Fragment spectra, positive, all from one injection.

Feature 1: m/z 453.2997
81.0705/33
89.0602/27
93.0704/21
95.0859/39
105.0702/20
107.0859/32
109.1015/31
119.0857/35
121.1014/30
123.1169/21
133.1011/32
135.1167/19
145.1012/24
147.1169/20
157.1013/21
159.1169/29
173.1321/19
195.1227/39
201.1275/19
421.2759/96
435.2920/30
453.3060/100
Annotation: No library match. Formula: undetermined. Fragments with one fitting formula: 173.1321 C13H17+, 147.1169 C11H15+, 135.1167 C10H15+, 123.1169 C9H15+, 119.0857 C9H11+, 109.1015 C8H13+, 107.0859 C8H11+, 105.0702 C8H9+, 95.0859 C7H11+, 93.0704 C7H9+. RT 10.9 min.

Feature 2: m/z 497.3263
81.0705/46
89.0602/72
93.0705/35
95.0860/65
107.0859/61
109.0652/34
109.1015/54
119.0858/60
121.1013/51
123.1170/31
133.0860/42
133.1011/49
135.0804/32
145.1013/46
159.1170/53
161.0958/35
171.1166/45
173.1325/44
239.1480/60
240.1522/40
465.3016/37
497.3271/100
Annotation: Tentative composition C31H45O5+. This scan alone may not settle the call. (p = 0.65). RT 10.9 min.
Peak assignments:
m/z 81.0705 C6H9+
m/z 93.0705 C7H9+
m/z 95.0860 C7H11+
m/z 107.0859 C8H11+
m/z 109.0652 C7H9O+
m/z 109.1015 C8H13+
m/z 119.0858 C9H11+
m/z 123.1170 C9H15+
m/z 171.1166 C13H15+
m/z 173.1325 C13H17+
m/z 497.3271 precursor

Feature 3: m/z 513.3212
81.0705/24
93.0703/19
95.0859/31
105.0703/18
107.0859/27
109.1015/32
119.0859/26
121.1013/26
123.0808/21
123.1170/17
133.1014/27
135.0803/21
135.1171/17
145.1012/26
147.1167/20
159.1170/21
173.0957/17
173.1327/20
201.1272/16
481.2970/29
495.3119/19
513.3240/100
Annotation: Tentative composition C31H45O6+. (p = 0.80). RT 10.9 min.
Peak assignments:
m/z 81.0705 C6H9+
m/z 93.0703 C7H9+
m/z 95.0859 C7H11+
m/z 105.0703 C8H9+
m/z 107.0859 C8H11+
m/z 109.1015 C8H13+
m/z 119.0859 C9H11+
m/z 123.1170 C9H15+
m/z 135.1171 C10H15+
m/z 147.1167 C11H15+
m/z 173.1327 C13H17+
m/z 201.1272 C14H17O+
m/z 495.3119 C31H43O5+ loss of H2O
m/z 513.3240 precursor

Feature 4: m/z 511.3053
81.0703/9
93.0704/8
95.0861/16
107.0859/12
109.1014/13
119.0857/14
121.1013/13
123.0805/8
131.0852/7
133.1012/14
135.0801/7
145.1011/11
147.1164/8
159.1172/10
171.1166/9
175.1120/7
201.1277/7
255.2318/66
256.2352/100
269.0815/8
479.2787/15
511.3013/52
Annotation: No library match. Formula: undetermined. Precursor loses CH4O to 479.2787. Fragments with one fitting formula: 171.1166 C13H15+, 147.1164 C11H15+, 131.0852 C10H11+, 119.0857 C9H11+, 109.1014 C8H13+, 107.0859 C8H11+, 81.0703 C6H9+. RT 10.9 min.

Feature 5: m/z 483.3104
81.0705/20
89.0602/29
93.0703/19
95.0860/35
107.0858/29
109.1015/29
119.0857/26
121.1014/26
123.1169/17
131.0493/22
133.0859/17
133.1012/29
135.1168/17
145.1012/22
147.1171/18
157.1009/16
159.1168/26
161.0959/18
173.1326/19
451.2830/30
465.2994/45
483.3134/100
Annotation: Composition C30H43O5+; not identified further. This scan alone may not settle the call. (p = 0.97). RT 10.9 min.
Peak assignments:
m/z 81.0705 C6H9+
m/z 93.0703 C7H9+
m/z 95.0860 C7H11+
m/z 107.0858 C8H11+
m/z 109.1015 C8H13+
m/z 119.0857 C9H11+
m/z 123.1169 C9H15+
m/z 131.0493 C9H7O+
m/z 135.1168 C10H15+
m/z 147.1171 C11H15+
m/z 173.1326 C13H17+
m/z 451.2830 C29H39O4+ loss of CH4O
m/z 465.2994 C30H41O4+ loss of H2O
m/z 483.3134 precursor

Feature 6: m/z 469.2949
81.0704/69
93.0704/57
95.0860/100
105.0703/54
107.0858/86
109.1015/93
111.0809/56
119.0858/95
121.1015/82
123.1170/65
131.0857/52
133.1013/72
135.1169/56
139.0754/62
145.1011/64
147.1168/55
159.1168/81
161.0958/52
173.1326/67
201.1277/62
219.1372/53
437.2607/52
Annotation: Tentative composition C29H41O5+. (p = 0.77). RT 11.0 min.
Peak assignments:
m/z 81.0704 C6H9+
m/z 93.0704 C7H9+
m/z 95.0860 C7H11+
m/z 105.0703 C8H9+
m/z 107.0858 C8H11+
m/z 109.1015 C8H13+
m/z 111.0809 C7H11O+
m/z 119.0858 C9H11+
m/z 123.1170 C9H15+
m/z 131.0857 C10H11+
m/z 135.1169 C10H15+
m/z 139.0754 C8H11O2+
m/z 147.1168 C11H15+
m/z 173.1326 C13H17+
m/z 201.1277 C14H17O+
m/z 219.1372 C14H19O2+

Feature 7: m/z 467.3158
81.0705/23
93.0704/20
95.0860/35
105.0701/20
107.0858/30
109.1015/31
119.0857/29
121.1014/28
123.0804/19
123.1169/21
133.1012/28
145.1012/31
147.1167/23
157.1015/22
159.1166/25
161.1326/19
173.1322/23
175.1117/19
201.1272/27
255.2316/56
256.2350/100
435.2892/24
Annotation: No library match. Formula: undetermined. Precursor loses CH4O to 435.2892. Fragments with one fitting formula: 173.1322 C13H17+, 161.1326 C12H17+, 147.1167 C11H15+, 123.1169 C9H15+, 119.0857 C9H11+, 109.1015 C8H13+, 107.0858 C8H11+, 105.0701 C8H9+, 95.0860 C7H11+. RT 11.0 min.

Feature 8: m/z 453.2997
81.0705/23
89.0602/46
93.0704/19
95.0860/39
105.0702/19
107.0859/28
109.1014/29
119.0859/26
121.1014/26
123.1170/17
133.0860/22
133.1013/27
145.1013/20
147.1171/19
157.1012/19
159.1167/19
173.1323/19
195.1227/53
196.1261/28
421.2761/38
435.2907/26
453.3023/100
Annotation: Tentative composition C29H41O4+. (p = 0.84). RT 11.0 min.
Peak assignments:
m/z 81.0705 C6H9+
m/z 93.0704 C7H9+
m/z 95.0860 C7H11+
m/z 105.0702 C8H9+
m/z 107.0859 C8H11+
m/z 109.1014 C8H13+
m/z 119.0859 C9H11+
m/z 123.1170 C9H15+
m/z 147.1171 C11H15+
m/z 173.1323 C13H17+
m/z 453.3023 precursor

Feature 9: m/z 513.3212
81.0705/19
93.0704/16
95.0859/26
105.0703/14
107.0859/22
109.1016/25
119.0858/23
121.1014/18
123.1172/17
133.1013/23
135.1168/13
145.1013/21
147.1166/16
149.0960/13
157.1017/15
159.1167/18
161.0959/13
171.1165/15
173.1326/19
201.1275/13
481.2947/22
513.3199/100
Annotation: Tentative composition C31H45O6+. (p = 0.80). RT 11.0 min.
Peak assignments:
m/z 81.0705 C6H9+
m/z 93.0704 C7H9+
m/z 95.0859 C7H11+
m/z 105.0703 C8H9+
m/z 107.0859 C8H11+
m/z 109.1016 C8H13+
m/z 119.0858 C9H11+
m/z 123.1172 C9H15+
m/z 135.1168 C10H15+
m/z 147.1166 C11H15+
m/z 171.1165 C13H15+
m/z 173.1326 C13H17+
m/z 201.1275 C14H17O+
m/z 481.2947 C30H41O5+ loss of CH4O
m/z 513.3199 precursor

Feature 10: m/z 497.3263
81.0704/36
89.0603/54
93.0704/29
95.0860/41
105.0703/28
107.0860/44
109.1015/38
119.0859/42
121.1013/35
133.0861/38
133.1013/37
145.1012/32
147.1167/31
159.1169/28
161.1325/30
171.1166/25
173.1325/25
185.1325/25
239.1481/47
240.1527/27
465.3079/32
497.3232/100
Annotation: Tentative composition C31H45O5+. This scan alone may not settle the call. (p = 0.71). RT 11.0 min.
Peak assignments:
m/z 81.0704 C6H9+
m/z 93.0704 C7H9+
m/z 95.0860 C7H11+
m/z 105.0703 C8H9+
m/z 107.0860 C8H11+
m/z 109.1015 C8H13+
m/z 119.0859 C9H11+
m/z 147.1167 C11H15+
m/z 161.1325 C12H17+
m/z 171.1166 C13H15+
m/z 173.1325 C13H17+
m/z 185.1325 C14H17+
m/z 497.3232 precursor

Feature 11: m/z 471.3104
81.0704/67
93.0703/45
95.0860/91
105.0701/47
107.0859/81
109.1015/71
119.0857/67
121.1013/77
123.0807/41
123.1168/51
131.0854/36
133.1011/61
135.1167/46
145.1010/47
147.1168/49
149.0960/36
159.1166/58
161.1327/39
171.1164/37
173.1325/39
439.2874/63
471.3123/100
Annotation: Tentative composition C29H43O5+. (p = 0.50). RT 11.1 min.
Peak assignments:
m/z 81.0704 C6H9+
m/z 93.0703 C7H9+
m/z 95.0860 C7H11+
m/z 105.0701 C8H9+
m/z 107.0859 C8H11+
m/z 109.1015 C8H13+
m/z 119.0857 C9H11+
m/z 123.1168 C9H15+
m/z 131.0854 C10H11+
m/z 135.1167 C10H15+
m/z 147.1168 C11H15+
m/z 161.1327 C12H17+
m/z 171.1164 C13H15+
m/z 173.1325 C13H17+
m/z 471.3123 precursor

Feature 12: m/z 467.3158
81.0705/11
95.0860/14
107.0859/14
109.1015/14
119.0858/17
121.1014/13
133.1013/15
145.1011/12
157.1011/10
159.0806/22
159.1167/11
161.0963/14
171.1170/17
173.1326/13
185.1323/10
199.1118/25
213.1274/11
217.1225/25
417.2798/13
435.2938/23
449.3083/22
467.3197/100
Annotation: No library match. Formula: undetermined. Fragments with one fitting formula: 173.1326 C13H17+, 171.1170 C13H15+, 119.0858 C9H11+, 109.1015 C8H13+, 107.0859 C8H11+, 95.0860 C7H11+. RT 11.1 min.

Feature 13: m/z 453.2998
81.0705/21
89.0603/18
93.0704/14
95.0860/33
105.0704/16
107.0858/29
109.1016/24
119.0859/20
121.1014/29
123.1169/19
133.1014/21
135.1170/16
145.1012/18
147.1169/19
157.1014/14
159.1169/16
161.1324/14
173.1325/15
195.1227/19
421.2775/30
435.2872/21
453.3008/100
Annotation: Tentative composition C29H41O4+. (p = 0.82). RT 11.1 min.
Peak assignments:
m/z 81.0705 C6H9+
m/z 93.0704 C7H9+
m/z 95.0860 C7H11+
m/z 105.0704 C8H9+
m/z 107.0858 C8H11+
m/z 109.1016 C8H13+
m/z 119.0859 C9H11+
m/z 123.1169 C9H15+
m/z 135.1170 C10H15+
m/z 147.1169 C11H15+
m/z 161.1324 C12H17+
m/z 173.1325 C13H17+
m/z 453.3008 precursor

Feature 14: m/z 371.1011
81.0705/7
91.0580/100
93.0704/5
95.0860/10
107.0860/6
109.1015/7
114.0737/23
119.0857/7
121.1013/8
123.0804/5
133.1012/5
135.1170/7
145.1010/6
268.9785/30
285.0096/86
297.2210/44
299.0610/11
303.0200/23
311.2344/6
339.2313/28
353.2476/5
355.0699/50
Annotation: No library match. Formula: undetermined. Fragments with one fitting formula: 135.1170 C10H15+, 119.0857 C9H11+, 109.1015 C8H13+, 107.0860 C8H11+, 95.0860 C7H11+. RT 11.1 min.

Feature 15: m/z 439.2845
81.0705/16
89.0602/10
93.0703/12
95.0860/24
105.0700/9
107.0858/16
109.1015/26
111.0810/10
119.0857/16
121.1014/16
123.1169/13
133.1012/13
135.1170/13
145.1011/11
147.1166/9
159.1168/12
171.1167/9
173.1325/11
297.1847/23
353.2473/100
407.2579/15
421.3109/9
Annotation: Tentative composition C28H39O4+. This scan alone may not settle the call. (p = 0.78). RT 11.1 min.
Peak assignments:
m/z 81.0705 C6H9+
m/z 93.0703 C7H9+
m/z 95.0860 C7H11+
m/z 105.0700 C8H9+
m/z 107.0858 C8H11+
m/z 109.1015 C8H13+
m/z 111.0810 C7H11O+
m/z 119.0857 C9H11+
m/z 123.1169 C9H15+
m/z 135.1170 C10H15+
m/z 147.1166 C11H15+
m/z 171.1167 C13H15+
m/z 173.1325 C13H17+
m/z 297.1847 C20H25O2+
m/z 353.2473 C24H33O2+ loss of C4H6O2
m/z 407.2579 C27H35O3+ loss of CH4O

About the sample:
Source given for the study: environmental samples
Acquired on: Q Exactive
Preparation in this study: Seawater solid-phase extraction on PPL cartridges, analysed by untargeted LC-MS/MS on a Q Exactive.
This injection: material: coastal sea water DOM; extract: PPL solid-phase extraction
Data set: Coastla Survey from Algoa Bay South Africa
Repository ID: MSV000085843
